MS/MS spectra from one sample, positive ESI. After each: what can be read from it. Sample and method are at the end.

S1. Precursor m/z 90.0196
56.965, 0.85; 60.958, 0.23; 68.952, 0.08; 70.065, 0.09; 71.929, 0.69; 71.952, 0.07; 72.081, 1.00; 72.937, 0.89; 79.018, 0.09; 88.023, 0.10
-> Reads as inorganic or metal-containing ion. Confidence 0.80. Retention time: 1.2 min.

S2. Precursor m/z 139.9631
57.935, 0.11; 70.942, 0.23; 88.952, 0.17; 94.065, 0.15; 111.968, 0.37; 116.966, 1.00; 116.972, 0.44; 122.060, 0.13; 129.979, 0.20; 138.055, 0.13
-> Reads as inorganic or metal-containing ion. Confidence 0.80. Retention time: 1.2 min.

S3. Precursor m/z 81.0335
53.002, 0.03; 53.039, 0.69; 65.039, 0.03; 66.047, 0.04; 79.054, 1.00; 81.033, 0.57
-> Composition C5H5O+; not identified further. Retention time: 1.2 min.

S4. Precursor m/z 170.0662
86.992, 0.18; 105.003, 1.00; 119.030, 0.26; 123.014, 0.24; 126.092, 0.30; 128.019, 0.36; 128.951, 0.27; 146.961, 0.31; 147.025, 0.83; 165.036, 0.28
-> Reads as magnesium adduct ion (MgC6H12NO3+). A better scan would help confirm this. Confidence 0.84. Retention time: 1.2 min.

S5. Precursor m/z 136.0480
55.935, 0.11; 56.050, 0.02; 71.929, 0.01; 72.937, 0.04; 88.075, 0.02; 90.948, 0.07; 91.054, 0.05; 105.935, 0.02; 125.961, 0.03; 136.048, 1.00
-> Reads as inorganic or metal-containing ion. A better scan would help confirm this. Confidence 0.78. Retention time: 1.8 min.

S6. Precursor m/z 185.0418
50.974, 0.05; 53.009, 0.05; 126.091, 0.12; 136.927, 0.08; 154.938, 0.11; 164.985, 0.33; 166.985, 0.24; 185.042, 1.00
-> Tentative composition C6H10NaO5+. A better scan would help confirm this. Retention time: 1.7 min.

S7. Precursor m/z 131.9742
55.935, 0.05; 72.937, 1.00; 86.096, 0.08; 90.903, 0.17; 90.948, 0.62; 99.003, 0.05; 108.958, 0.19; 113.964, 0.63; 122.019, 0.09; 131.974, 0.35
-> Reads as inorganic or metal-containing ion. Confidence 0.80. Retention time: 1.1 min.

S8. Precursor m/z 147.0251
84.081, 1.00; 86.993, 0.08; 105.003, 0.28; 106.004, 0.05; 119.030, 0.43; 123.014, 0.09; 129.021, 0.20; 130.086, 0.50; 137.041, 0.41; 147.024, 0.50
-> Mass differences fit CO to 119.030. Retention time: 1.3 min.

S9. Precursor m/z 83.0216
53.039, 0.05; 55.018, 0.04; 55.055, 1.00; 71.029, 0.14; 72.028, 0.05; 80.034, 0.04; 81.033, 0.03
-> Tentative composition CH4N2NaO+. Some main peaks are unassigned, so the spectrum may be mixed. Retention time: 1.1 min.

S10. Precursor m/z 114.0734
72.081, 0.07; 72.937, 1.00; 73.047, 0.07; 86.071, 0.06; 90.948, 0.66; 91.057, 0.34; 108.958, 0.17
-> Unknown. Retention time: 1.3 min.

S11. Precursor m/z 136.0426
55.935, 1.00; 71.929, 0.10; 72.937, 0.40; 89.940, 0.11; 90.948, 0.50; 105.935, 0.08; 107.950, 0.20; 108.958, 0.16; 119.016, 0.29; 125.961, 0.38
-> Composition C4H10NO2S+; not identified further. A better scan would help confirm this. Some main peaks are unassigned, so the spectrum may be mixed. Retention time: 2.0 min.

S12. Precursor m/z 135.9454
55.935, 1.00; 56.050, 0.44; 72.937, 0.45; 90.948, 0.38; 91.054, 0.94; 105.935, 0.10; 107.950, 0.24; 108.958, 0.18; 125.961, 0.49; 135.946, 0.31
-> Reads as inorganic or metal-containing ion. Confidence 0.80. Retention time: 1.7 min.

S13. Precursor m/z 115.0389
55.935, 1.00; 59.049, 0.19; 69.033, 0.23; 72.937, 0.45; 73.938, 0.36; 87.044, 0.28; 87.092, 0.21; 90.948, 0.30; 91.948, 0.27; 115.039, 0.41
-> Composition C5H7O3+; not identified further. A better scan would help confirm this. Some main peaks are unassigned, so the spectrum may be mixed. Retention time: 1.1 min.

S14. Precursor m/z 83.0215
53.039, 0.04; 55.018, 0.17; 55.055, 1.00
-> Tentative composition CH4N2NaO+. Retention time: 1.7 min.

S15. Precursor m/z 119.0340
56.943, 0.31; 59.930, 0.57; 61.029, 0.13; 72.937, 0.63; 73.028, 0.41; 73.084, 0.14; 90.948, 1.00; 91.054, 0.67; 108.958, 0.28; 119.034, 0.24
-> Likely formula C4H6O4 ([M+H]+, ion C4H7O4+). Some main peaks are unassigned, so the spectrum may be mixed. Retention time: 1.8 min.

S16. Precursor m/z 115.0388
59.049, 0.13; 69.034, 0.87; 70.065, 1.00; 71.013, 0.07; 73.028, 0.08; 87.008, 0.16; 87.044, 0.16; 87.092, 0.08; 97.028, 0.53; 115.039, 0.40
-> Mass differences fit H2O to 97.028, CO to 87.044, C2H4 to 87.008, CH2O2 to 69.034. Fragments with one fitting formula: 97.028 C5H5O2+, 87.044 C4H7O2+, 87.008 C3H3O3+, 69.034 C4H5O+, 59.049 C3H7O+. Retention time: 1.6 min.

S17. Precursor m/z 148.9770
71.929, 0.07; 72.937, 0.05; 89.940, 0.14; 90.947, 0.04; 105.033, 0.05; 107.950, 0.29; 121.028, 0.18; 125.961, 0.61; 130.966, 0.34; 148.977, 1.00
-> Reads as inorganic or metal-containing ion. Confidence 0.80. Retention time: 1.1 min.

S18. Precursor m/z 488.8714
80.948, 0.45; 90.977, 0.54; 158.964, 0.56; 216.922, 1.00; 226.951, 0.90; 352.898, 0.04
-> Reads as inorganic or metal-containing ion. Confidence 0.80. Retention time: 1.4 min.

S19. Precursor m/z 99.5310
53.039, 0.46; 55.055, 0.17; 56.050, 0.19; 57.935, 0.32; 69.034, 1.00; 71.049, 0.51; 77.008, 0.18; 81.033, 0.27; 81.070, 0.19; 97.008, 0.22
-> No annotation. Retention time: 1.1 min.

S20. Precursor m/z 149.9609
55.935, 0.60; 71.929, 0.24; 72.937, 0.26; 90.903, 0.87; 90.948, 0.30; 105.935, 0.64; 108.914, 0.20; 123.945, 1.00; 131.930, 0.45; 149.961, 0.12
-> Reads as inorganic or metal-containing ion. Confidence 0.80. Retention time: 2.0 min.

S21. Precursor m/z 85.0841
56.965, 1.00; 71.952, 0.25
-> Tentative composition C5H10N+. What was isolated is the M+1 isotope of that ion. Retention time: 1.3 min.

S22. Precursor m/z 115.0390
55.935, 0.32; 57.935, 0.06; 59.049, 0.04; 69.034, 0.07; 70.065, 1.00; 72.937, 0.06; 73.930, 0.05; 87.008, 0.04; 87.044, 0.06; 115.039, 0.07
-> Fragments with one fitting formula: 87.044 C4H7O2+, 69.034 C4H5O+. Retention time: 1.9 min.

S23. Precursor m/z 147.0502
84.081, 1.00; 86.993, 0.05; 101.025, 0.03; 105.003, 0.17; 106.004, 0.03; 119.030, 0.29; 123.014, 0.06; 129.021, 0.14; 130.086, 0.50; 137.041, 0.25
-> Mass differences fit C3H6 to 105.003. Retention time: 1.4 min.

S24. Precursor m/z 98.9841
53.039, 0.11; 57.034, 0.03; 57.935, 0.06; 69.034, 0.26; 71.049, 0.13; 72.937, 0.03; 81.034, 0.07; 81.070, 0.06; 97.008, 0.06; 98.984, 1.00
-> Not annotated. Retention time: 1.1 min.

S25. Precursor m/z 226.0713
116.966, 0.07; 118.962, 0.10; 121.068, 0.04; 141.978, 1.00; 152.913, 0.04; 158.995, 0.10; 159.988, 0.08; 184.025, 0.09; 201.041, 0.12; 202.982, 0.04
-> Formula candidates: C11H16NS2+ 0.42. Retention time: 1.1 min.

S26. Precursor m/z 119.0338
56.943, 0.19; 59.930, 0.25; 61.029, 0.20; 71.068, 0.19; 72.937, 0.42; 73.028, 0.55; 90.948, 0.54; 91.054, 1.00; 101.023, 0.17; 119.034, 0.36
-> Likely formula C4H6O4 ([M+H]+, ion C4H7O4+). Some main peaks are unassigned, so the spectrum may be mixed. Retention time: 1.9 min.

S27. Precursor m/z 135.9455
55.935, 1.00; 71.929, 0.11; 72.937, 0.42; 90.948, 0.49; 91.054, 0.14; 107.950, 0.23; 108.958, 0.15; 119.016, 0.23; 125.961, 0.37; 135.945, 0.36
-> Reads as inorganic or metal-containing ion. Confidence 0.80. Retention time: 2.0 min.

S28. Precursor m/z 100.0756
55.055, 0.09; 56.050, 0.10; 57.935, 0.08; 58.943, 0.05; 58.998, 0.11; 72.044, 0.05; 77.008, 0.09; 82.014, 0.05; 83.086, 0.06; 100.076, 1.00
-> Composition C5H10NO+; not identified further. Retention time: 1.1 min.

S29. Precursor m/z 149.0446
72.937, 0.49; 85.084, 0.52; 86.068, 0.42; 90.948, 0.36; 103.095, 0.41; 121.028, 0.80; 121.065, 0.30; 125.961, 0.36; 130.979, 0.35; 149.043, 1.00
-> Unassigned. Retention time: 2.0 min.

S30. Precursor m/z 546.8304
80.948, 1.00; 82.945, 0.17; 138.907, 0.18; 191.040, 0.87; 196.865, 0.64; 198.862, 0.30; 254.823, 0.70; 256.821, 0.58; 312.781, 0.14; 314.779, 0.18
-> Reads as inorganic or metal-containing ion. Confidence 0.80. Retention time: 1.6 min.

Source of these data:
Sample origin: Homo sapiens
Sample metadata: method: LC-MS/MS positive, data-dependent MS2 setting IE1; material: plasma (reference material SRM 1950)
Study: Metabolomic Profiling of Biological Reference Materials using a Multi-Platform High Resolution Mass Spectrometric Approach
Tags: Metabolomics, Biofluid
